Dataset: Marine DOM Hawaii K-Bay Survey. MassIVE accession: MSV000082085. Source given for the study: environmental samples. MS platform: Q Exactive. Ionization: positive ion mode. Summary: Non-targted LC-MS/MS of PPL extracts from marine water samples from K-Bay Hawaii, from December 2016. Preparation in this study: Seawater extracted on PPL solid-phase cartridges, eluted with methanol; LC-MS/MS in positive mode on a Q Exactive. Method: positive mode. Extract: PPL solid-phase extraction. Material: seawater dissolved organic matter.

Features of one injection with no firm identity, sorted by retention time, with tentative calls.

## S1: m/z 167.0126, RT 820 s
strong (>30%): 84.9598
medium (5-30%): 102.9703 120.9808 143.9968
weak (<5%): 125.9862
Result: Reads as inorganic or metal-containing ion. Estimated probability 0.80.

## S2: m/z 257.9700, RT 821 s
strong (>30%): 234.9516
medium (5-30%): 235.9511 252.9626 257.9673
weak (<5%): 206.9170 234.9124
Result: Reads as inorganic or metal-containing ion. Estimated probability 0.80.

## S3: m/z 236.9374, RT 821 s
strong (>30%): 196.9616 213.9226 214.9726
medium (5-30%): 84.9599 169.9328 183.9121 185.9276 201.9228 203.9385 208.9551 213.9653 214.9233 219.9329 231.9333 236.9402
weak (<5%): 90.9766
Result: Reads as inorganic or metal-containing ion. Estimated probability 0.80.

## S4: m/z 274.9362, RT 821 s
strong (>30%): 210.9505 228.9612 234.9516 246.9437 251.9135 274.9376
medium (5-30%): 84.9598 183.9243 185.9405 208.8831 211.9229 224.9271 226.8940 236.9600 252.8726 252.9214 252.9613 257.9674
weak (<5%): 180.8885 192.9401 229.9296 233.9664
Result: Reads as inorganic or metal-containing ion. Estimated probability 0.80.

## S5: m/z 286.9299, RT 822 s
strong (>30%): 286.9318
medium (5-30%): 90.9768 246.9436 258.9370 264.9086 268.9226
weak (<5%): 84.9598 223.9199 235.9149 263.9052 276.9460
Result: Reads as inorganic or metal-containing ion. Estimated probability 0.80.

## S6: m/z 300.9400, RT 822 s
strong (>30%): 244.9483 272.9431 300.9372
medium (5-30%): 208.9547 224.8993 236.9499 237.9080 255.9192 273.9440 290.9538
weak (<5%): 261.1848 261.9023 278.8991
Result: Reads as inorganic or metal-containing ion. Estimated probability 0.80.

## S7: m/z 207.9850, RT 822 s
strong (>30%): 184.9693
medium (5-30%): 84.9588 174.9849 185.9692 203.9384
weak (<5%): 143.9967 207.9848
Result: Reads as inorganic or metal-containing ion. Estimated probability 0.80.

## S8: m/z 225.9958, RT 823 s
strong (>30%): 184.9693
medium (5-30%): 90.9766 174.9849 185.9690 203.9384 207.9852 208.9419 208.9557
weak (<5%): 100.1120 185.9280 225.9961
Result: Reads as inorganic or metal-containing ion. Estimated probability 0.80.

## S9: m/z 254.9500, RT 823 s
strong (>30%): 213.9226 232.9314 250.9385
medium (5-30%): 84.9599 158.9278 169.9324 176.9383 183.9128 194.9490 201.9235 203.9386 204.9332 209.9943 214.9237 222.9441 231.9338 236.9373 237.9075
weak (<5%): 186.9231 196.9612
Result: Reads as inorganic or metal-containing ion. Estimated probability 0.80.

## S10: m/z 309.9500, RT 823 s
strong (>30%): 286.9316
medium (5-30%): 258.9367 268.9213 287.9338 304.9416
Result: Reads as inorganic or metal-containing ion. Estimated probability 0.80.

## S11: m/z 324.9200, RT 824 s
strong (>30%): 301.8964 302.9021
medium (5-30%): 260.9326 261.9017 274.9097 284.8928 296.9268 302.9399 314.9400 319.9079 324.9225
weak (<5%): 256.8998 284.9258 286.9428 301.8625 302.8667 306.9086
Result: Reads as inorganic or metal-containing ion. Estimated probability 0.80.

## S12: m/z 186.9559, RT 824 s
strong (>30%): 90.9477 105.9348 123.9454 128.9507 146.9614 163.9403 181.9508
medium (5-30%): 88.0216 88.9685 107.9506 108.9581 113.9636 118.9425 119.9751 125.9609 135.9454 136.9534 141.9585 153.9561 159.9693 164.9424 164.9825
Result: Reads as inorganic or metal-containing ion. Estimated probability 0.80.

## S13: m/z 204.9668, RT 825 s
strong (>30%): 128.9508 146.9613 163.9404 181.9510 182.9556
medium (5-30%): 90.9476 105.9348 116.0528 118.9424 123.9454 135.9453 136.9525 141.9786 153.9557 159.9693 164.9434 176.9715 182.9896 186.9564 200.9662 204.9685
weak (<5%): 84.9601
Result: Reads as inorganic or metal-containing ion. Estimated probability 0.80.

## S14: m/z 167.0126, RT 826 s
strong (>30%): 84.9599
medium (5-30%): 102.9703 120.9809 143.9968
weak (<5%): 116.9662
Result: Reads as inorganic or metal-containing ion. Estimated probability 0.80.

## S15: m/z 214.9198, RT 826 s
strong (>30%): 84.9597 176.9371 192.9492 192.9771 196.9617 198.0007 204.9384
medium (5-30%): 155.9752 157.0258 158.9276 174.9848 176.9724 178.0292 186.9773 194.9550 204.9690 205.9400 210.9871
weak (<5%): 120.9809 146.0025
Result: Reads as inorganic or metal-containing ion. Estimated probability 0.80.
